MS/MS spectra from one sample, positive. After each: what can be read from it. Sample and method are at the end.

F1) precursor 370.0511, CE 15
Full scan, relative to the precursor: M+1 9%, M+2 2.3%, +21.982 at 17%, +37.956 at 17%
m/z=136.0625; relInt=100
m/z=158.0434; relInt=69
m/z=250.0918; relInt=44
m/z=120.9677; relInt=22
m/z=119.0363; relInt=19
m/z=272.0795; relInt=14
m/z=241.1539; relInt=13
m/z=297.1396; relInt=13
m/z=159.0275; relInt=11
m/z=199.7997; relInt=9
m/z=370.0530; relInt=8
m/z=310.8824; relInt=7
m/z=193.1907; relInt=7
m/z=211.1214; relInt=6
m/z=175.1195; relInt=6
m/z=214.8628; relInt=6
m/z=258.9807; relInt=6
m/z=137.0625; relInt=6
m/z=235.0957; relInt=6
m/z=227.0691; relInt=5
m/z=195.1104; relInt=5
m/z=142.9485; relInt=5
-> Tentative composition C10H14N5NaO7P+. Retention time: 1.2 min.
Peak formulas, by exact mass: 370.0530 precursor | 250.0918 C8H13N5NaO3+ (C2HO4P lost) | 136.0625 C5H6N5+

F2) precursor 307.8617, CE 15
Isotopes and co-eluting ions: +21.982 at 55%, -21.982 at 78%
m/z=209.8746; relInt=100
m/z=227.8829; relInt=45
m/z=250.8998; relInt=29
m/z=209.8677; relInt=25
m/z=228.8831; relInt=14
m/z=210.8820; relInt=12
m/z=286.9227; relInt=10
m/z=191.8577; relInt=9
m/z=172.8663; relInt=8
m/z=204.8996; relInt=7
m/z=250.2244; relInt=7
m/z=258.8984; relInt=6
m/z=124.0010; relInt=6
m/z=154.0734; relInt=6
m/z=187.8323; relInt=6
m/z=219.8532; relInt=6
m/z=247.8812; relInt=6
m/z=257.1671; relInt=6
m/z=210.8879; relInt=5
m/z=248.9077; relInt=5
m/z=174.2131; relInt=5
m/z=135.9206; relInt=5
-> Reads as inorganic or metal-containing ion. This scan alone may not settle the call. Retention time: 0.5 min.

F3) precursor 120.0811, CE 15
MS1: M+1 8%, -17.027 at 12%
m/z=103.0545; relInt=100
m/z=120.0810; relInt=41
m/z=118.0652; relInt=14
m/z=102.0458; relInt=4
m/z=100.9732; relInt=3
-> Precursor loses NH3 to 103.0545. Small ions: 118.0652 C8H8N+, 103.0545 C8H7+. Formula: undetermined. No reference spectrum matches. Retention time: 1.6 min.

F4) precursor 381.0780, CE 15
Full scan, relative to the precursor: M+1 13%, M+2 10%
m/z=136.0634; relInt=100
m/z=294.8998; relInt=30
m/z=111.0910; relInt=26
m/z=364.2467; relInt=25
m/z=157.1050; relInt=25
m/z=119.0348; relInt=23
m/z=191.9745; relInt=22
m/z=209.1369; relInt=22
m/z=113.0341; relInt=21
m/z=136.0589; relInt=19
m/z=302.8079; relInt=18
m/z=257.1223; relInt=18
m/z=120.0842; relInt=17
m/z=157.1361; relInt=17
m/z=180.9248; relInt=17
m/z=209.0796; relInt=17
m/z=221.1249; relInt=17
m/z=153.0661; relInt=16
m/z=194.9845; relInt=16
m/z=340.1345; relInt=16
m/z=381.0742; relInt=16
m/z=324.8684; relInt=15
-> Small ions: 153.0661 C7H9N2O2+, 113.0341 C4H5N2O2+. Candidate ion formulas, none certain: C14H17N6O3S2+ 0.14. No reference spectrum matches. Retention time: 1.1 min.

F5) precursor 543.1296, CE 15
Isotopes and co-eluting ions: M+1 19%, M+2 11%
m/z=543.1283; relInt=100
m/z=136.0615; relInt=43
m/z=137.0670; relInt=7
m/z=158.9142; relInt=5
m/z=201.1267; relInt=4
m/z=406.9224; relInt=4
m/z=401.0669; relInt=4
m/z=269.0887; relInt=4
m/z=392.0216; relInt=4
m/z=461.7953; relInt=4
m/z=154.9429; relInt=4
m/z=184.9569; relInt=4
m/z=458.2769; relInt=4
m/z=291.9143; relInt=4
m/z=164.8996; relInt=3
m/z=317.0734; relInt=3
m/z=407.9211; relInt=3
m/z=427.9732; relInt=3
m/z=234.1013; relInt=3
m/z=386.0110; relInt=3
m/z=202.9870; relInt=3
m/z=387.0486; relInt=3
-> Formula: undetermined. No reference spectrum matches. Retention time: 1.2 min.

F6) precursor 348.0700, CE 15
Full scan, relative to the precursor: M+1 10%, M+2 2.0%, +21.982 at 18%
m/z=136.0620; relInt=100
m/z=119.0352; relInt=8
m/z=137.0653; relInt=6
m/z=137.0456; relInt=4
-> Likely adenosine 5'-monophosphate, Nc1ncnc2c1ncn2C1OC(COP(=O)(O)O)C(O)C1O or a close isomer (C10H14N5O7P, [M+H]+). Retention time: 1.4 min.
Peak formulas, by exact mass: 136.0620 C5H6N5+ | 119.0352 C5H3N4+
Chance of each structure for C10H14N5O7P [M+H]+: 29% adenosine 5'-monophosphate, Nc1ncnc2c1ncn2C1OC(COP(=O)(O)O)C(O)C1O | 5% 3'-AMP, Nc1ncnc2c1ncn2C1OC(CO)C(OP(=O)(O)O)C1O | 4% 2'-Adenylic acid, Nc1ncnc2c1ncn2C1OC(CO)C(O)C1OP(=O)(O)O | 62% other

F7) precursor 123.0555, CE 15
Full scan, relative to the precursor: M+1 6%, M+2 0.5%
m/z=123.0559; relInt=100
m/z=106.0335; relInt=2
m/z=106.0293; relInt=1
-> Tentative composition C6H7N2O+. This scan alone may not settle the call. Retention time: 1.5 min.

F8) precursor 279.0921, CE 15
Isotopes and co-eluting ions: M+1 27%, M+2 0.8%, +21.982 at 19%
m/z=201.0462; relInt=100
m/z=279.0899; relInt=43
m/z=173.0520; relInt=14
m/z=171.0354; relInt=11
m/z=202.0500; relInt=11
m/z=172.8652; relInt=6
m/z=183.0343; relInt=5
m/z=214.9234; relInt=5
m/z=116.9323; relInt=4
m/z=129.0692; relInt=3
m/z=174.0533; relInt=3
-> Tentatively Triphenylphosphine oxide, O=P(c1ccccc1)(c1ccccc1)c1ccccc1 (C18H15OP, [M+H]+). Likely class: Benzene and substituted derivatives. This scan alone may not settle the call. Retention time: 0.1 min.
Peak formulas, by exact mass: 201.0462 C12H10OP+ (C6H6 lost)
Chance of each structure for C18H15OP [M+H]+: 70% Triphenylphosphine oxide, O=P(c1ccccc1)(c1ccccc1)c1ccccc1 | 30% other

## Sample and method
MS platform: Waters SYNAPT G2-S
